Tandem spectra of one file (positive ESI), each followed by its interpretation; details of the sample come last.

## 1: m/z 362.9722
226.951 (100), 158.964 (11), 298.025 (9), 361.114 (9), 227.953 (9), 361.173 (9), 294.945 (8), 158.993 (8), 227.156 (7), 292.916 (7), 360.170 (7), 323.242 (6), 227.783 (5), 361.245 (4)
Reads as inorganic or metal-containing ion. This scan alone may not settle the call. Eluted at 9.1 min.

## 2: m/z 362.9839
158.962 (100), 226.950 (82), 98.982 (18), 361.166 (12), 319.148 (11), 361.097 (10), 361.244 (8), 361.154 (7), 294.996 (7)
Reads as inorganic or metal-containing ion. This scan alone may not settle the call. Eluted at 9.6 min.

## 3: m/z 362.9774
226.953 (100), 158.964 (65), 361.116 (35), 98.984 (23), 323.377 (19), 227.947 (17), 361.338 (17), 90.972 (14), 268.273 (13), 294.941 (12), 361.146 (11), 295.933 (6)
Reads as inorganic or metal-containing ion. Eluted at 9.2 min.

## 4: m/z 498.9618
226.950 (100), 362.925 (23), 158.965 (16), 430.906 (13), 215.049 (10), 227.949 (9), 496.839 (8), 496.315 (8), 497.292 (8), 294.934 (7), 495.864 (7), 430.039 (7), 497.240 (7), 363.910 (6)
Reads as inorganic or metal-containing ion. Eluted at 9.4 min.

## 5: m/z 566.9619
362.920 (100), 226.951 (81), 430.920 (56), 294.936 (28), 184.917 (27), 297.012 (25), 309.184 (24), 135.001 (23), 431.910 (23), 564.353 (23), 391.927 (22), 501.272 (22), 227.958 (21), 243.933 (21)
Reads as inorganic or metal-containing ion. Eluted at 9.4 min.

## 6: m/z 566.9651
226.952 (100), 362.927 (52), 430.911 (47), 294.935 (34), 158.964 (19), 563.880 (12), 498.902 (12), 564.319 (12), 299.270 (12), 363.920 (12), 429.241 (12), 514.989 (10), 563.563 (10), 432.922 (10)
Reads as inorganic or metal-containing ion. Eluted at 9.7 min.

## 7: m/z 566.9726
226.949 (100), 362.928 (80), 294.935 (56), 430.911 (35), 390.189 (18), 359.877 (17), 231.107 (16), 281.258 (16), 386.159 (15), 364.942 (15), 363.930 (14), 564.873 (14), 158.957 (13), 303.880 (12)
Reads as inorganic or metal-containing ion. Eluted at 9.5 min.

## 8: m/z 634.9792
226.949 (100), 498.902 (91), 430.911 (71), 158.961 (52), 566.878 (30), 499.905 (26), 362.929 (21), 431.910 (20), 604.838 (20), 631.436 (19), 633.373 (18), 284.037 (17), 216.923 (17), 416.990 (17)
Reads as inorganic or metal-containing ion. Eluted at 9.5 min.

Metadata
Study organism: Homo sapiens
Mass spectrometer: maXis
Data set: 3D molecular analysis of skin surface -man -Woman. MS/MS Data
